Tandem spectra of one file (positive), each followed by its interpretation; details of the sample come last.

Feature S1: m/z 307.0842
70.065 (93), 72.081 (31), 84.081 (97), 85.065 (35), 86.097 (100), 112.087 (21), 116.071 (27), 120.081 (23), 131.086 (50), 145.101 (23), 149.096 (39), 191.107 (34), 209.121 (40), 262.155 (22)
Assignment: Fragments with one fitting formula: 145.101 C11H13+, 131.086 C10H11+, 120.081 C8H10N+, 116.071 C5H10NO2+, 86.097 C5H12N+, 84.081 C5H10N+, 72.081 C4H10N+, 70.065 C4H8N+. Commonly read as 120.081 (phenylalanine immonium), 86.097 (leucine or isoleucine immonium), 84.081 (lysine or pipecolate immonium), though other structures fit. Formula candidates: C15H16ClN2O3+, score 0.19. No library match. Elutes at 113 s.

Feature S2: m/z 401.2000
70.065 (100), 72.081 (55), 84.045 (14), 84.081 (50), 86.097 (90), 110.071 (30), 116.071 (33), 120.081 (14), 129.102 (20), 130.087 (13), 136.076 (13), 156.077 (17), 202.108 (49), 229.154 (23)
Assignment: Fragments with one fitting formula: 120.081 C8H10N+, 116.071 C5H10NO2+, 86.097 C5H12N+, 84.081 C5H10N+, 84.045 C4H6NO+, 72.081 C4H10N+, 70.065 C4H8N+. Commonly read as 86.097 (leucine or isoleucine immonium), 84.081 (lysine or pipecolate immonium), 70.065 (proline immonium), though other structures fit. No confident formula. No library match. Elutes at 109 s.

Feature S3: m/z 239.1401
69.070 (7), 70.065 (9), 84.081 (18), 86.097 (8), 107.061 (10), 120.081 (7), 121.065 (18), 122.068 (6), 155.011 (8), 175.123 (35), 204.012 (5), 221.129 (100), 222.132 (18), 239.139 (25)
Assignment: Ion C12H19N2O3+, likely [M+H]+ of C12H18N2O3; structure open. Elutes at 112 s.
Peak formulas, by exact mass: m/z 69.070 C5H9+; m/z 70.065 C4H8N+; m/z 84.081 C5H10N+; m/z 86.097 C5H12N+; m/z 107.061 C6H7N2+; m/z 120.081 C8H10N+; m/z 121.065 C8H9O+; m/z 175.123 C11H15N2+; m/z 221.129 C12H17N2O2+; m/z 239.139 C12H19N2O3+ precursor

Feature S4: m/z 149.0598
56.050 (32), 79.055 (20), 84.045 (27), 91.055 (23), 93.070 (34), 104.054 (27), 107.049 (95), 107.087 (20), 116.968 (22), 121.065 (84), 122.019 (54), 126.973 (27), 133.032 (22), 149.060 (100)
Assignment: Mass differences fit CO to 121.065, C2H2O to 107.049. Fragments with one fitting formula: 93.070 C7H9+, 91.055 C7H7+, 79.055 C6H7+, 56.050 C3H6N+. Commonly read as 91.055 (benzyl or tropylium), though other structures fit. No confident formula. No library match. Elutes at 132 s.

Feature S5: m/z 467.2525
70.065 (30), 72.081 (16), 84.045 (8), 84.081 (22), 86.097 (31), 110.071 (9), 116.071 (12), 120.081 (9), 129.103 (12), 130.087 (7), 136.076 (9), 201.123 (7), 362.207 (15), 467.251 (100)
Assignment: Best ion formula, uncertain: C22H35N4O7+. Elutes at 113 s.
Peak formulas, by exact mass: m/z 70.065 C4H8N+; m/z 72.081 C4H10N+; m/z 84.045 C4H6NO+; m/z 84.081 C5H10N+; m/z 86.097 C5H12N+; m/z 110.071 C5H8N3+; m/z 116.071 C5H10NO2+; m/z 120.081 C8H10N+; m/z 129.103 C6H13N2O+; m/z 130.087 C6H12NO2+; m/z 136.076 C8H10NO+; m/z 201.123 C9H17N2O3+; m/z 362.207 C19H28N3O4+; m/z 467.251 C22H35N4O7+ precursor

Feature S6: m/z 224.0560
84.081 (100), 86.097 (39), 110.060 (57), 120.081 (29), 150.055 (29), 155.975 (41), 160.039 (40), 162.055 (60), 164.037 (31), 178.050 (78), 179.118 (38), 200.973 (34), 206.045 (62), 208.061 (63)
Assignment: Best ion formula, uncertain: C10H10NO5+. Elutes at 105 s.

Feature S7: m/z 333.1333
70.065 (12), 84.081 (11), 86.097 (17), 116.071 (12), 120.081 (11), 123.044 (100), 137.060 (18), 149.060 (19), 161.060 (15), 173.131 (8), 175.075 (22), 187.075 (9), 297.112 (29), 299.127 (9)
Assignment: Mass differences fit 2 H2O to 297.112. Fragments with one fitting formula: 120.081 C8H10N+, 116.071 C5H10NO2+, 86.097 C5H12N+, 84.081 C5H10N+, 70.065 C4H8N+. Commonly read as 86.097 (leucine or isoleucine immonium), though other structures fit. No confident formula. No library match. Elutes at 127 s.

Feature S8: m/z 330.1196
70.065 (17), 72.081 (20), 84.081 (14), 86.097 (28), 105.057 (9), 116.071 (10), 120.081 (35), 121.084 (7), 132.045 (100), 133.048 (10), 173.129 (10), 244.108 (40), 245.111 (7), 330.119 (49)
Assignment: Fragments with one fitting formula: 120.081 C8H10N+, 116.071 C5H10NO2+, 86.097 C5H12N+, 84.081 C5H10N+, 72.081 C4H10N+, 70.065 C4H8N+. Commonly read as 120.081 (phenylalanine immonium), 86.097 (leucine or isoleucine immonium), 70.065 (proline immonium), though other structures fit. Formula candidates: C11H22N3NaO5P+, score 0.10. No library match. Elutes at 111 s.

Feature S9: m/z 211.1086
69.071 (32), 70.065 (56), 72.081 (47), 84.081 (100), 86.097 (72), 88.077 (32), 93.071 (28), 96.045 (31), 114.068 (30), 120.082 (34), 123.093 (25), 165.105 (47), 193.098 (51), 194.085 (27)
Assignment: Mass differences fit H2O to 193.098. Formula candidates: C10H15N2O3+, score 0.79. If right, neutral C10H14N2O3, [M+H]+. If C10H15N2O3+: fragments: 193.098 C10H13N2O2+, 96.045 C5H6NO+, 93.071 C7H9+, 88.077 C4H10NO+, 86.097 C5H12N+, 84.081 C5H10N+, 72.081 C4H10N+, 70.065 C4H8N+, 69.071 C5H9+. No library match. Elutes at 93 s.

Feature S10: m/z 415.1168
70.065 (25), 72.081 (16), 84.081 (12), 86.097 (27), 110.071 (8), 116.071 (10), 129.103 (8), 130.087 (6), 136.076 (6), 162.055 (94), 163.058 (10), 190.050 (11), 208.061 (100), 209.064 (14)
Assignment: Best ion formula, uncertain: C20H19N2O8+. Elutes at 102 s.
Peak formulas, by exact mass: m/z 70.065 C4H8N+; m/z 72.081 C4H10N+; m/z 84.081 C5H10N+; m/z 116.071 C5H10NO2+; m/z 130.087 C6H12NO2+; m/z 136.076 C8H10NO+; m/z 162.055 C9H8NO2+; m/z 190.050 C10H8NO3+; m/z 208.061 C10H10NO4+

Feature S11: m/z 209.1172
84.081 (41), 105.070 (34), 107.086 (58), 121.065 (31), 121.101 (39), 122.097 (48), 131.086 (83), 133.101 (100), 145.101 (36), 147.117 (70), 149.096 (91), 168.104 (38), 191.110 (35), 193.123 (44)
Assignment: Mass differences fit C2H4O2 to 149.096, CH2O2 + H2O to 145.101. Fragments with one fitting formula: 147.117 C11H15+, 145.101 C11H13+, 133.101 C10H13+, 131.086 C10H11+, 107.086 C8H11+, 105.070 C8H9+, 84.081 C5H10N+. Commonly read as 84.081 (lysine or pipecolate immonium), though other structures fit. No confident formula. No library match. Elutes at 134 s.

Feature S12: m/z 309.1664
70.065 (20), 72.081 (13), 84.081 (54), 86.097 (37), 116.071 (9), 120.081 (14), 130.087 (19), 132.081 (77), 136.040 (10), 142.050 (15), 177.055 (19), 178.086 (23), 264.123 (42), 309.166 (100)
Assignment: Fragments with one fitting formula: 116.071 C5H10NO2+, 86.097 C5H12N+, 84.081 C5H10N+, 72.081 C4H10N+, 70.065 C4H8N+. Commonly read as 86.097 (leucine or isoleucine immonium), 84.081 (lysine or pipecolate immonium), 70.065 (proline immonium), though other structures fit. Formula candidates: C12H25N2O7+, score 0.23. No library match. Elutes at 121 s.

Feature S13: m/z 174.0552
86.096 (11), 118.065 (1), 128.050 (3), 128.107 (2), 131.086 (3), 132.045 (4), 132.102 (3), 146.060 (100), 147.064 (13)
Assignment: Ion C10H8NO2+, likely [M+H]+ of C10H7NO2; structure open. Elutes at 127 s.
Peak formulas, by exact mass: m/z 132.045 C8H6NO+; m/z 146.060 C9H8NO+
Chance of each structure: N-Phenylmaleimide, O=C1C=CC(=O)N1c1ccccc1 as [M+H]+ 9%; (2-oxo-2,3-dihydro-1H-indol-3-yl)acetic acid, O=C(O)CC1C(O)=Nc2ccccc21 as [M+H-H2O]+ 6%; none of these 85%

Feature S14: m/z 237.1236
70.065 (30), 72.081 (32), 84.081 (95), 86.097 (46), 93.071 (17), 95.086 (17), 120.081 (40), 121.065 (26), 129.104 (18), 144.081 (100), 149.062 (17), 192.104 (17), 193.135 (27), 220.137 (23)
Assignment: Best ion formula, uncertain: C12H17N2O3+. Elutes at 131 s.
Peak formulas, by exact mass: m/z 70.065 C4H8N+; m/z 72.081 C4H10N+; m/z 84.081 C5H10N+; m/z 86.097 C5H12N+; m/z 93.071 C7H9+; m/z 95.086 C7H11+; m/z 120.081 C8H10N+; m/z 121.065 C8H9O+; m/z 144.081 C10H10N+; m/z 193.135 C11H17N2O+
Chance of each structure for C12H16N2O3 [M+H]+: Hexobarbital, CN1C(=O)NC(=O)C(C)(C2=CCCCC2)C1=O 25%; Cyclobarbital, CCC1(C2=CCCCC2)C(=O)NC(=O)NC1=O 8%; none of these 67%

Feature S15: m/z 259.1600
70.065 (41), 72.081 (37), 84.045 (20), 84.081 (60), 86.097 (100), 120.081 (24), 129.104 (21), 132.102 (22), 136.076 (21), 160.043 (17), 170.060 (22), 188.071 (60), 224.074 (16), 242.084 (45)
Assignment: Fragments with one fitting formula: 86.097 C5H12N+, 84.081 C5H10N+, 84.045 C4H6NO+, 72.081 C4H10N+, 70.065 C4H8N+. Commonly read as 86.097 (leucine or isoleucine immonium), 84.081 (lysine or pipecolate immonium), 84.045 (glutamate or glutamine fragment), though other structures fit. No confident formula. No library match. Elutes at 96 s.

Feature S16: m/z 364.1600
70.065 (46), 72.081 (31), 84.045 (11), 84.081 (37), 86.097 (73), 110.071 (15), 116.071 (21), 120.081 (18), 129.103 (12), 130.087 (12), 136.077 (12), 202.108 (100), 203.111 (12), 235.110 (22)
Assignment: Mass differences fit C6H10O5 to 202.108. Fragments with one fitting formula: 120.081 C8H10N+, 116.071 C5H10NO2+, 86.097 C5H12N+, 84.081 C5H10N+, 84.045 C4H6NO+, 72.081 C4H10N+, 70.065 C4H8N+. Commonly read as 120.081 (phenylalanine immonium), 86.097 (leucine or isoleucine immonium), 84.081 (lysine or pipecolate immonium), though other structures fit. No confident formula. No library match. Elutes at 123 s.

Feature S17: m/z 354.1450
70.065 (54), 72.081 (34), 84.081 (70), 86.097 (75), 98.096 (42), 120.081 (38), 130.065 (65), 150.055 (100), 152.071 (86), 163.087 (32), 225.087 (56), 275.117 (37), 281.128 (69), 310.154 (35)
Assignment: Tentatively Cc1ncc(CO)c(C2NC(C(=O)O)Cc3c2[nH]c2ccccc32)c1O (C19H19N3O4, [M+H]+). Elutes at 131 s.
Peak formulas, by exact mass: m/z 70.065 C4H8N+; m/z 72.081 C4H10N+; m/z 84.081 C5H10N+; m/z 86.097 C5H12N+; m/z 98.096 C6H12N+; m/z 120.081 C8H10N+; m/z 130.065 C9H8N+; m/z 150.055 C8H8NO2+; m/z 152.071 C8H10NO2+; m/z 163.087 C9H11N2O+; m/z 225.087 C10H13N2O4+; m/z 275.117 C18H15N2O+; m/z 281.128 C17H17N2O2+; m/z 310.154 C18H20N3O2+
Chance of each structure for C19H19N3O4 [M+H]+: Cc1ncc(CO)c(C2NC(C(=O)O)Cc3c2[nH]c2ccccc32)c1O 52%; none of these 48%

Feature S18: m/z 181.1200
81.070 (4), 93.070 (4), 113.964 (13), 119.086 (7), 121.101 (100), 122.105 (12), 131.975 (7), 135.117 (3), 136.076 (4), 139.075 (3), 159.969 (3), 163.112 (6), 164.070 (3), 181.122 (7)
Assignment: No confident formula. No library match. Elutes at 136 s.

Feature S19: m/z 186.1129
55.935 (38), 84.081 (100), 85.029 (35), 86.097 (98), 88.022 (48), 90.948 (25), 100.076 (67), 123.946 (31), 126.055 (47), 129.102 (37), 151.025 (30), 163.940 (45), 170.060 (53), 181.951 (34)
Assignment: Ion C9H16NO3+, likely [M+H]+ of C9H15NO3; structure open. Elutes at 106 s.

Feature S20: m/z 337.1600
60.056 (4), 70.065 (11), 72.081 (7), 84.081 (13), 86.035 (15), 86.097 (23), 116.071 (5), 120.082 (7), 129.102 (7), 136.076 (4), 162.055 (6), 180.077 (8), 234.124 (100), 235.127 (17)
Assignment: Likely metal adduct ion. Elutes at 106 s.

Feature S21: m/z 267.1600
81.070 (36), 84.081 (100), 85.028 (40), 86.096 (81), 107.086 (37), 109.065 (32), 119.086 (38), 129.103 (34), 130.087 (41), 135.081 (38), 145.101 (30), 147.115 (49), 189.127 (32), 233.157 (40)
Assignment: Fragments with one fitting formula: 145.101 C11H13+, 119.086 C9H11+, 107.086 C8H11+, 86.096 C5H12N+, 85.028 C4H5O2+, 84.081 C5H10N+, 81.070 C6H9+. Commonly read as 86.096 (leucine or isoleucine immonium), 84.081 (lysine or pipecolate immonium), though other structures fit. No confident formula. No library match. Elutes at 128 s.

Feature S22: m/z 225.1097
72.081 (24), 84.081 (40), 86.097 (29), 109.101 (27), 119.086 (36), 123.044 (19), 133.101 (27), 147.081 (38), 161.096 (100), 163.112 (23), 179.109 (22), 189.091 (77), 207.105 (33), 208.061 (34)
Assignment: Fragments with one fitting formula: 109.101 C8H13+, 86.097 C5H12N+, 84.081 C5H10N+, 72.081 C4H10N+. Commonly read as 86.097 (leucine or isoleucine immonium), 84.081 (lysine or pipecolate immonium), though other structures fit. No confident formula. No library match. Elutes at 126 s.

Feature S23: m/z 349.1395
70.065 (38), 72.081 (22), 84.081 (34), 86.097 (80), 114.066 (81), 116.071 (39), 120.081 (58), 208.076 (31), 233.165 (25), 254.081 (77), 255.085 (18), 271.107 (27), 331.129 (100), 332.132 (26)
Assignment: Mass differences fit H2O to 331.129. Formula candidates: C17H21N2O6+, score 0.84. If right, neutral C17H20N2O6, [M+H]+. If C17H21N2O6+: fragments: 331.129 C17H19N2O5+, 271.107 C15H15N2O3+, 254.081 C15H12NO3+, 233.165 C14H21N2O+, 208.076 C14H10NO+, 120.081 C8H10N+, 116.071 C5H10NO2+, 86.097 C5H12N+, 84.081 C5H10N+, 72.081 C4H10N+, 70.065 C4H8N+. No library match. Elutes at 126 s.

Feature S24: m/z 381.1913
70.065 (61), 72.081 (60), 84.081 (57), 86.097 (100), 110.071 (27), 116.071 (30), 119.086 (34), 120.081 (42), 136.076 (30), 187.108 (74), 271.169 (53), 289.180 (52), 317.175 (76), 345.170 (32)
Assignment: Mass differences fit 2 H2O to 345.170, CH2O2 + H2O to 317.175. Formula candidates: C21H25N4O3+, score 0.51. If right, neutral C21H24N4O3, [M+H]+. If C21H25N4O3+: main product ions: 345.170 C21H21N4O+, 317.175 C20H21N4+, 271.169 C18H23O2+, 187.108 C8H15N2O3+, 136.076 C8H10NO+, 120.081 C8H10N+, 119.086 C9H11+, 116.071 C5H10NO2+, 110.071 C5H8N3+, 86.097 C5H12N+, 84.081 C5H10N+, 72.081 C4H10N+, 70.065 C4H8N+. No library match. Elutes at 134 s.

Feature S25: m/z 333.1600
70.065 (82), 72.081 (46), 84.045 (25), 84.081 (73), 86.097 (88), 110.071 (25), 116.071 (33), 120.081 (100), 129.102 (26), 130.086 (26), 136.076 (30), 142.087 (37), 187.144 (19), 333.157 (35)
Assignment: Fragments with one fitting formula: 120.081 C8H10N+, 116.071 C5H10NO2+, 86.097 C5H12N+, 84.081 C5H10N+, 84.045 C4H6NO+, 72.081 C4H10N+, 70.065 C4H8N+. Commonly read as 120.081 (phenylalanine immonium), 86.097 (leucine or isoleucine immonium), 84.081 (lysine or pipecolate immonium), though other structures fit. Formula candidates: C21H21N2O2+, score 0.39. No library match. Elutes at 98 s.

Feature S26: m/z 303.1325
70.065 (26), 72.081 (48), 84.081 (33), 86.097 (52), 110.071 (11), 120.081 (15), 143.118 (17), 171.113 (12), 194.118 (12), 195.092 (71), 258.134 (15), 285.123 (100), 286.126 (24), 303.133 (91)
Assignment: Tentatively Aspergillspin B, OCC(O)C(O)CC(O)c1nccc2c1[nH]c1ccccc12 (C16H18N2O4, [M+H]+). Elutes at 115 s.
Peak formulas, by exact mass: m/z 70.065 C4H8N+; m/z 72.081 C4H10N+; m/z 84.081 C5H10N+; m/z 86.097 C5H12N+; m/z 120.081 C8H10N+; m/z 171.113 C8H15N2O2+; m/z 194.118 C11H16NO2+; m/z 195.092 C13H11N2+; m/z 285.123 C16H17N2O3+; m/z 303.133 C16H19N2O4+ precursor
Chance of each structure for C16H18N2O4 [M+H]+: Aspergillspin B, OCC(O)C(O)CC(O)c1nccc2c1[nH]c1ccccc12 50%; none of these 50%

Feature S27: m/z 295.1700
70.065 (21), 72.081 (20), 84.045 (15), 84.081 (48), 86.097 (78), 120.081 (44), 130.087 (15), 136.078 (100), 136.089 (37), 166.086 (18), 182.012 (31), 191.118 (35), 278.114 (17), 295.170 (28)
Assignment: Fragments with one fitting formula: 120.081 C8H10N+, 86.097 C5H12N+, 84.081 C5H10N+, 84.045 C4H6NO+, 72.081 C4H10N+, 70.065 C4H8N+. Commonly read as 120.081 (phenylalanine immonium), 86.097 (leucine or isoleucine immonium), 84.081 (lysine or pipecolate immonium), though other structures fit. No confident formula. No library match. Elutes at 101 s.

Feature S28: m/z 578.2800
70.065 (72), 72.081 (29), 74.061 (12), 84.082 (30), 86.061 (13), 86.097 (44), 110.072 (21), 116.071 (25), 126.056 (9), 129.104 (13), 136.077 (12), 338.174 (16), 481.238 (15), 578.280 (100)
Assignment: Fragments with one fitting formula: 126.056 C6H8NO2+, 116.071 C5H10NO2+, 86.097 C5H12N+, 86.061 C4H8NO+, 84.082 C5H10N+, 74.061 C3H8NO+, 72.081 C4H10N+, 70.065 C4H8N+. Commonly read as 86.097 (leucine or isoleucine immonium), 84.082 (lysine or pipecolate immonium), 70.065 (proline immonium), though other structures fit. No confident formula. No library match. Elutes at 109 s.

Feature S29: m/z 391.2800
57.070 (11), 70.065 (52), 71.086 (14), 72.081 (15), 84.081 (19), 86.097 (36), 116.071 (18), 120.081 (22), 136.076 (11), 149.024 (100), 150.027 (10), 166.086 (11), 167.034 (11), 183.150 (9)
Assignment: Fragments with one fitting formula: 120.081 C8H10N+, 116.071 C5H10NO2+, 86.097 C5H12N+, 84.081 C5H10N+, 72.081 C4H10N+, 71.086 C5H11+, 70.065 C4H8N+, 57.070 C4H9+. Commonly read as 120.081 (phenylalanine immonium), 86.097 (leucine or isoleucine immonium), 84.081 (lysine or pipecolate immonium), though other structures fit. No confident formula. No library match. Elutes at 116 s.

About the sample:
Organism: Mus musculus
MS platform: Q Exactive
Medium: high-fat diet
Material: feces
Treatment: intermittent hypoxia and hypercapnia
Method: RPLC positive mode Q Exactive
Time: age 10 weeks
Health: obstructive sleep apnea model
Genotype: Ldlr knockout
Dataset: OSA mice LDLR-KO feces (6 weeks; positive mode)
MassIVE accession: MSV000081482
